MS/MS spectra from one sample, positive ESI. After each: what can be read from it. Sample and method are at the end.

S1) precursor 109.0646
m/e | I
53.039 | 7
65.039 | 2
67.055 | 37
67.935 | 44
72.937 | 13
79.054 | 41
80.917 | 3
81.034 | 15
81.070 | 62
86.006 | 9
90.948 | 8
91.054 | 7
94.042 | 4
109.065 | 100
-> Likely formula C7H8O ([M+H]+, ion C7H9O+). Estimated probability 0.86. RT = 0.7 min.
Fragment ions: m/z 53.039 C4H5+; m/z 67.055 C5H7+; m/z 79.054 C6H7+; m/z 81.034 C5H5O+; m/z 81.070 C6H9+; m/z 91.054 C7H7+; m/z 109.065 C7H9O+ precursor
Possible structures for C7H8O [M+H]+ (probability): Benzyl alcohol, OCc1ccccc1 11%; none of these 89%

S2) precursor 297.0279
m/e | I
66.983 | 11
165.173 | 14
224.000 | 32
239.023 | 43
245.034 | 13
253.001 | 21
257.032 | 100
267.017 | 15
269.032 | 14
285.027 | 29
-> Neutral losses: CO to 269.032, CH2O to 267.017. RT = 0.8 min

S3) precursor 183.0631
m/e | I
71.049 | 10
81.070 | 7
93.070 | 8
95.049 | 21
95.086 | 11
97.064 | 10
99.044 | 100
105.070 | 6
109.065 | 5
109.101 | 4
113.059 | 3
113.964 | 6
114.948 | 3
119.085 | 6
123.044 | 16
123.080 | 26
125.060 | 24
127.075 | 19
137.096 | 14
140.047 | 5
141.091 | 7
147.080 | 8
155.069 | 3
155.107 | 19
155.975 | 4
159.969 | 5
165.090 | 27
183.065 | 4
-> Fragments with one fitting formula: 127.075 C7H11O2+, 125.060 C7H9O2+, 123.080 C8H11O+, 99.044 C5H7O2+, 97.064 C6H9O+, 95.049 C6H7O+, 81.070 C6H9+, 71.049 C4H7O+. RT = 1.8 min

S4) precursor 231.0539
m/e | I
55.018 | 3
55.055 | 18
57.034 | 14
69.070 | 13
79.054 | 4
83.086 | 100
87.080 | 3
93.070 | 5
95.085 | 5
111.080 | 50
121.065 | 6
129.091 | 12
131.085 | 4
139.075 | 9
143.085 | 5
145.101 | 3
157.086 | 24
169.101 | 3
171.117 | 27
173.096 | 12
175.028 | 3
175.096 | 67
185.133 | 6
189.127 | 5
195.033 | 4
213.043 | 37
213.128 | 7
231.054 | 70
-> Neutral losses: H2O to 213.043. Fragments with one fitting formula: 121.065 C8H9O+, 111.080 C7H11O+, 95.085 C7H11+, 83.086 C6H11+, 69.070 C5H9+, 57.034 C3H5O+, 55.055 C4H7+. RT = 2.7 min

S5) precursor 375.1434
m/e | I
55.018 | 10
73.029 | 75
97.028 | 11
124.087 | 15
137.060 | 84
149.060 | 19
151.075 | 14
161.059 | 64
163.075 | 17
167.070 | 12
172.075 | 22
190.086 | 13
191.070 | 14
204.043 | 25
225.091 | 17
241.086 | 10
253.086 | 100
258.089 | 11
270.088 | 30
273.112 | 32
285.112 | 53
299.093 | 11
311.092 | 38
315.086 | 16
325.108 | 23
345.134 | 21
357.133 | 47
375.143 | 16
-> Tentatively COc1cc(C2Oc3c(OC)cc(C(=O)CCO)cc3C2CO)ccc1O or a related isomer (C20H22O7, [M+H]+). Estimated probability 0.51. RT = 3.4 min.
Fragment ions: m/z 55.018 C3H3O+; m/z 73.029 C3H5O2+; m/z 97.028 C5H5O2+; m/z 137.060 C8H9O2+; m/z 149.060 C9H9O2+; m/z 151.075 C9H11O2+; m/z 161.059 C10H9O2+; m/z 163.075 C10H11O2+; m/z 167.070 C9H11O3+; m/z 191.070 C11H11O3+; m/z 225.091 C15H13O2+; m/z 241.086 C15H13O3+; m/z 253.086 C16H13O3+; m/z 258.089 C15H14O4+•; m/z 270.088 C16H14O4+•; m/z 273.112 C16H17O4+; m/z 285.112 C17H17O4+; m/z 311.092 C18H15O5+; m/z 315.086 C17H15O6+; m/z 345.134 C19H21O6+; m/z 357.133 C20H21O6+; m/z 375.143 C20H23O7+ precursor
Possible structures for C20H22O7 [M+H]+ (probability): COc1cc(C2Oc3c(OC)cc(C(=O)CCO)cc3C2CO)ccc1O 36%; none of these 64%

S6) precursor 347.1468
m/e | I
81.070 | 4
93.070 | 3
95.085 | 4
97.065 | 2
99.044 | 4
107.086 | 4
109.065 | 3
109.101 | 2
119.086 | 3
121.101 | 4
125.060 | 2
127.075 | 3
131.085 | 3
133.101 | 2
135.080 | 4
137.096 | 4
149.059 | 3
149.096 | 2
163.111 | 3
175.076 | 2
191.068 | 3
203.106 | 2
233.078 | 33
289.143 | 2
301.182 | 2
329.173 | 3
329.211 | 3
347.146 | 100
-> Ion formula probably C17H24NaO6+. Estimated probability 0.59. RT = 4.3 min.
Fragment ions: m/z 81.070 C6H9+; m/z 93.070 C7H9+; m/z 95.085 C7H11+; m/z 97.065 C6H9O+; m/z 99.044 C5H7O2+; m/z 107.086 C8H11+; m/z 109.065 C7H9O+; m/z 109.101 C8H13+; m/z 119.086 C9H11+; m/z 121.101 C9H13+; m/z 125.060 C7H9O2+; m/z 127.075 C7H11O2+; m/z 131.085 C10H11+; m/z 133.101 C10H13+; m/z 135.080 C9H11O+; m/z 137.096 C9H13O+; m/z 149.059 C9H9O2+; m/z 149.096 C10H13O+; m/z 163.111 C11H15O+; m/z 175.076 C11H11O2+; m/z 191.068 C9H12NaO3+; m/z 203.106 C13H15O2+; m/z 233.078 C11H14NaO4+; m/z 289.143 C17H21O4+; m/z 347.146 C17H24NaO6+ precursor

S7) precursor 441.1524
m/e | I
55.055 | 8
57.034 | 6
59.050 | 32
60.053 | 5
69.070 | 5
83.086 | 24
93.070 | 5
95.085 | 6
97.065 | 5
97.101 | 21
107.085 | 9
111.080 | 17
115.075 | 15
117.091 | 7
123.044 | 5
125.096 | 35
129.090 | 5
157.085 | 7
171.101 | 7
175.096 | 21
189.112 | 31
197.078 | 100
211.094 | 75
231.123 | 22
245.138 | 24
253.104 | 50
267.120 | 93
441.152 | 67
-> Likely formula C22H26O8 ([M+Na]+, ion C22H26NaO8+). Estimated probability 0.74. RT = 4.3 min.
Fragment ions: m/z 55.055 C4H7+; m/z 57.034 C3H5O+; m/z 59.050 C3H7O+; m/z 69.070 C5H9+; m/z 83.086 C6H11+; m/z 93.070 C7H9+; m/z 95.085 C7H11+; m/z 97.065 C6H9O+; m/z 97.101 C7H13+; m/z 107.085 C8H11+; m/z 111.080 C7H11O+; m/z 115.075 C6H11O2+; m/z 117.091 C6H13O2+; m/z 123.044 C7H7O2+; m/z 125.096 C8H13O+; m/z 129.090 C7H13O2+; m/z 157.085 C8H13O3+; m/z 171.101 C9H15O3+; m/z 175.096 C8H15O4+; m/z 189.112 C9H17O4+; m/z 197.078 C8H14NaO4+; m/z 211.094 C9H16NaO4+; m/z 231.123 C11H19O5+; m/z 245.138 C12H21O5+; m/z 253.104 C11H18NaO5+; m/z 267.120 C12H20NaO5+; m/z 441.152 C22H26NaO8+ precursor

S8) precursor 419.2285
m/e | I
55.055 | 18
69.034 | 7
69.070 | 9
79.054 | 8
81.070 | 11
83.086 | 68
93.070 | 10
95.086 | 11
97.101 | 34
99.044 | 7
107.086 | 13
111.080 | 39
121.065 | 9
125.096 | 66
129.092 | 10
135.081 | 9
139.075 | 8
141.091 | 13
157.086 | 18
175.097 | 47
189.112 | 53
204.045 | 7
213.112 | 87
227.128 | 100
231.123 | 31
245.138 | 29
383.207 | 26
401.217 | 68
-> Ion formula probably C20H35O9+. RT = 4.4 min.
Fragment ions: m/z 55.055 C4H7+; m/z 69.034 C4H5O+; m/z 69.070 C5H9+; m/z 79.054 C6H7+; m/z 81.070 C6H9+; m/z 83.086 C6H11+; m/z 93.070 C7H9+; m/z 95.086 C7H11+; m/z 97.101 C7H13+; m/z 99.044 C5H7O2+; m/z 107.086 C8H11+; m/z 111.080 C7H11O+; m/z 121.065 C8H9O+; m/z 125.096 C8H13O+; m/z 129.092 C7H13O2+; m/z 135.081 C9H11O+; m/z 139.075 C8H11O2+; m/z 141.091 C8H13O2+; m/z 157.086 C8H13O3+; m/z 175.097 C8H15O4+; m/z 189.112 C9H17O4+; m/z 213.112 C11H17O4+; m/z 227.128 C12H19O4+; m/z 231.123 C11H19O5+; m/z 245.138 C12H21O5+; m/z 383.207 C20H31O7+; m/z 401.217 C20H33O8+

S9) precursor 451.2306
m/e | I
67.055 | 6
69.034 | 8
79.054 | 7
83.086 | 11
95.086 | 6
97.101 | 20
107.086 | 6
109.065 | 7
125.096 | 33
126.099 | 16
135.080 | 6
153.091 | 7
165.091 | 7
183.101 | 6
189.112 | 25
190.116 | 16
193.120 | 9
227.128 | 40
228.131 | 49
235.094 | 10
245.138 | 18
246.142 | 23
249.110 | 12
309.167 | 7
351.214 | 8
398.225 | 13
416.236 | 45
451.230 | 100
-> Ion formula probably C22H36NaO8+. Another ion of the same compound would help confirm this. Estimated probability 0.82. RT = 4.6 min.
Fragment ions: m/z 67.055 C5H7+; m/z 69.034 C4H5O+; m/z 79.054 C6H7+; m/z 83.086 C6H11+; m/z 95.086 C7H11+; m/z 97.101 C7H13+; m/z 107.086 C8H11+; m/z 109.065 C7H9O+; m/z 125.096 C8H13O+; m/z 135.080 C9H11O+; m/z 153.091 C9H13O2+; m/z 165.091 C10H13O2+; m/z 183.101 C10H15O3+; m/z 189.112 C9H17O4+; m/z 193.120 C10H18NaO2+; m/z 227.128 C12H19O4+; m/z 235.094 C11H16NaO4+; m/z 245.138 C12H21O5+; m/z 249.110 C12H18NaO4+; m/z 309.167 C15H26NaO5+; m/z 351.214 C18H32NaO5+; m/z 451.230 C22H36NaO8+ precursor

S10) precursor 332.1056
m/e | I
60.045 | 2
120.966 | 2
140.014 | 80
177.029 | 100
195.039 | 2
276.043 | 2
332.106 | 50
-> Ion formula probably C12H24NNaO4PS+. Estimated probability 0.52. RT = 4.8 min.
Fragment ions: m/z 140.014 C4H7NNaOS+; m/z 177.029 C4H11NaO4P+; m/z 332.106 C12H24NNaO4PS+ precursor

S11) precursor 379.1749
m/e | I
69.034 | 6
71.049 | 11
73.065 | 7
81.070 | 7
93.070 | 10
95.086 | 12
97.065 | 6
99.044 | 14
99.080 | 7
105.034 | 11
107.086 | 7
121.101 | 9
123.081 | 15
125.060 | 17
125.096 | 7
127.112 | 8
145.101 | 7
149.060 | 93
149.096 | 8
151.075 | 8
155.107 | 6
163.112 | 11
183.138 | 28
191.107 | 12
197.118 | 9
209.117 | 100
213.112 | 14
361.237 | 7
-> Tentative formulas, best first: C20H27O7+ (score 0.89, explains 100%). Assuming C20H27O7+: fragments: 213.112 C11H17O4+, 209.117 C12H17O3+, 197.118 C11H17O3+, 191.107 C12H15O2+, 183.138 C11H19O2+, 163.112 C11H15O+, 155.107 C9H15O2+, 151.075 C9H11O2+, 149.096 C10H13O+, 149.060 C9H9O2+, 145.101 C11H13+, 127.112 C8H15O+, 125.096 C8H13O+, 125.060 C7H9O2+, 123.081 C8H11O+, 121.101 C9H13+, 107.086 C8H11+, 105.034 C7H5O+, 99.080 C6H11O+, 99.044 C5H7O2+, 97.065 C6H9O+, 95.086 C7H11+, 93.070 C7H9+, 81.070 C6H9+, 73.065 C4H9O+, 71.049 C4H7O+, 69.034 C4H5O+. RT = 5.0 min

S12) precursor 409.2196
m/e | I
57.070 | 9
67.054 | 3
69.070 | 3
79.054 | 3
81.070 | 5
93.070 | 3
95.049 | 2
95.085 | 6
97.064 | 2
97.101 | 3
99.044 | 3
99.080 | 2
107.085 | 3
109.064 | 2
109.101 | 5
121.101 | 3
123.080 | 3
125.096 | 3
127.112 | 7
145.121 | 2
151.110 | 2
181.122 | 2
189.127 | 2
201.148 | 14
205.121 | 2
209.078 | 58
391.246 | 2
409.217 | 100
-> Fragments with one fitting formula: 127.112 C8H15O+, 123.080 C8H11O+, 109.101 C8H13+, 95.085 C7H11+, 81.070 C6H9+, 67.054 C5H7+, 57.070 C4H9+. Tentative formulas, best first: C20H34NaO7+ (score 0.27, explains 100%). RT = 5.7 min

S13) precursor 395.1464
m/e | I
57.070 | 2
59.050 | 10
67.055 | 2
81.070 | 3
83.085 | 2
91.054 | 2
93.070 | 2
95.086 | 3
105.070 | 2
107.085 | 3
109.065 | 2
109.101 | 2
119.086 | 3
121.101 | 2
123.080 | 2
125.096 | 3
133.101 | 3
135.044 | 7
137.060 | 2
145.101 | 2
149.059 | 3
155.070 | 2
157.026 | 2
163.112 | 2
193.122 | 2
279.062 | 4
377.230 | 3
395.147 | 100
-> Ion formula probably C21H24NaO6+. Estimated probability 0.68. RT = 5.7 min.
Fragment ions: m/z 57.070 C4H9+; m/z 59.050 C3H7O+; m/z 67.055 C5H7+; m/z 81.070 C6H9+; m/z 83.085 C6H11+; m/z 91.054 C7H7+; m/z 93.070 C7H9+; m/z 95.086 C7H11+; m/z 105.070 C8H9+; m/z 107.085 C8H11+; m/z 109.065 C7H9O+; m/z 109.101 C8H13+; m/z 119.086 C9H11+; m/z 121.101 C9H13+; m/z 123.080 C8H11O+; m/z 125.096 C8H13O+; m/z 133.101 C10H13+; m/z 135.044 C8H7O2+; m/z 137.060 C8H9O2+; m/z 145.101 C11H13+; m/z 149.059 C9H9O2+; m/z 155.070 C8H11O3+; m/z 157.026 C8H6NaO2+; m/z 163.112 C11H15O+; m/z 193.122 C12H17O2+; m/z 279.062 C15H12NaO4+; m/z 395.147 C21H24NaO6+ precursor

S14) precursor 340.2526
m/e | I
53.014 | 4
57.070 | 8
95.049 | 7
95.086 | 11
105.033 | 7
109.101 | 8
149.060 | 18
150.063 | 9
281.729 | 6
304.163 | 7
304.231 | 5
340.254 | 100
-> Neutral losses: 2 H2O to 304.231. Fragments with one fitting formula: 109.101 C8H13+, 95.086 C7H11+, 95.049 C6H7O+, 57.070 C4H9+, 53.014 C2HN2+. RT = 5.9 min

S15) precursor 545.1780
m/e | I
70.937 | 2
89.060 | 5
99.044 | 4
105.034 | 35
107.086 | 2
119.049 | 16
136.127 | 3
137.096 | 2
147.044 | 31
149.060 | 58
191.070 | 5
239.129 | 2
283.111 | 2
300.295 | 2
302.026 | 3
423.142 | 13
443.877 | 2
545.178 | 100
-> Tentative formulas, best first: C29H30NaO9+ (score 0.52, explains 80%); C24H34O12P+ (score 0.35, explains 84%); C26H34KO10+ (score 0.09, explains 84%). Top candidate: [M+Na]+ of C29H30O9. Assuming C29H30NaO9+: fragment formulas: 423.142 C22H24NaO7+, 191.070 C11H11O3+, 149.060 C9H9O2+, 147.044 C9H7O2+, 137.096 C9H13O+, 119.049 C8H7O+, 105.034 C7H5O+, 99.044 C5H7O2+, 89.060 C4H9O2+. RT = 6.1 min

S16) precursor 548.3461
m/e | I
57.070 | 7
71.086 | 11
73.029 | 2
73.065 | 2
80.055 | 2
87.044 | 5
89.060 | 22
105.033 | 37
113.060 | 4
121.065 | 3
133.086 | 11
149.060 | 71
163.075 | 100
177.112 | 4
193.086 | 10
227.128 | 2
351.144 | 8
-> Fragments with one fitting formula: 133.086 C6H13O3+, 89.060 C4H9O2+, 71.086 C5H11+, 57.070 C4H9+. RT = 6.5 min

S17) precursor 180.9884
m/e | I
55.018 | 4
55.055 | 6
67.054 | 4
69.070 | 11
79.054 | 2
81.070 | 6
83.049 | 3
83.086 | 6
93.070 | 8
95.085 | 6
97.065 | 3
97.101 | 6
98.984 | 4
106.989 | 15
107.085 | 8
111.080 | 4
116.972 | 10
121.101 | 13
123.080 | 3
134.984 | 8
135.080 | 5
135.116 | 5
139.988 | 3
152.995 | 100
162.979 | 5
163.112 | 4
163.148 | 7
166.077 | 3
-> Neutral losses: CO to 152.995, CH2O2 + H2O to 116.972, C2H2O3 to 106.989. RT = 7.3 min

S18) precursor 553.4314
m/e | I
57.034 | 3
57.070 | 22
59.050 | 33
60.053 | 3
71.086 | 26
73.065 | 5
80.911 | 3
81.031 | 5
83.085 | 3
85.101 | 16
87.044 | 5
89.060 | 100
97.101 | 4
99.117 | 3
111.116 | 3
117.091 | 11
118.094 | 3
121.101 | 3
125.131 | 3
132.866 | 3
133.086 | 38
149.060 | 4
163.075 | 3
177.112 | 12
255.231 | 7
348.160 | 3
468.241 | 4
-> Likely formula C29H60O9 ([M+H]+, ion C29H61O9+). Likely class: Organooxygen compounds. Estimated probability 0.76. RT = 7.5 min.
Fragment ions: m/z 57.070 C4H9+; m/z 59.050 C3H7O+; m/z 71.086 C5H11+; m/z 73.065 C4H9O+; m/z 85.101 C6H13+; m/z 87.044 C4H7O2+; m/z 89.060 C4H9O2+; m/z 97.101 C7H13+; m/z 117.091 C6H13O2+; m/z 133.086 C6H13O3+; m/z 149.060 C9H9O2+; m/z 177.112 C8H17O4+; m/z 255.231 C16H31O2+
Possible structures for C29H60O9 [M+H]+ (probability): CCCCCCCCCCCCCOCCOCCOCCOCCOCCOCCOCCOCCO 8%; CCCCCCCCCCCCOCC(C)OCCOCCOCCOCCOCCOCCOCCO 6%; none of these 86%

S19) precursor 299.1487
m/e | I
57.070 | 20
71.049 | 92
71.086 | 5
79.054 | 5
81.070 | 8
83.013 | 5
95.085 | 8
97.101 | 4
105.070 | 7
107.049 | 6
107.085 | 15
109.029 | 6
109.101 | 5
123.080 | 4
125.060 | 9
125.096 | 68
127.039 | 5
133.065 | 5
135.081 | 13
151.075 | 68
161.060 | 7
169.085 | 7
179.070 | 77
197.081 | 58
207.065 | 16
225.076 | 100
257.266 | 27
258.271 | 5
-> Likely formula C15H22O6 ([M+H]+, ion C15H23O6+). Estimated probability 0.81. RT = 7.7 min.
Fragment ions: m/z 57.070 C4H9+; m/z 71.049 C4H7O+; m/z 71.086 C5H11+; m/z 79.054 C6H7+; m/z 81.070 C6H9+; m/z 83.013 C4H3O2+; m/z 95.085 C7H11+; m/z 97.101 C7H13+; m/z 105.070 C8H9+; m/z 107.049 C7H7O+; m/z 107.085 C8H11+; m/z 109.029 C6H5O2+; m/z 109.101 C8H13+; m/z 123.080 C8H11O+; m/z 125.060 C7H9O2+; m/z 125.096 C8H13O+; m/z 127.039 C6H7O3+; m/z 133.065 C9H9O+; m/z 135.081 C9H11O+; m/z 151.075 C9H11O2+; m/z 161.060 C10H9O2+; m/z 169.085 C9H13O3+; m/z 179.070 C10H11O3+; m/z 197.081 C10H13O4+; m/z 225.076 C11H13O5+

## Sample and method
Instrument: Q Exactive
This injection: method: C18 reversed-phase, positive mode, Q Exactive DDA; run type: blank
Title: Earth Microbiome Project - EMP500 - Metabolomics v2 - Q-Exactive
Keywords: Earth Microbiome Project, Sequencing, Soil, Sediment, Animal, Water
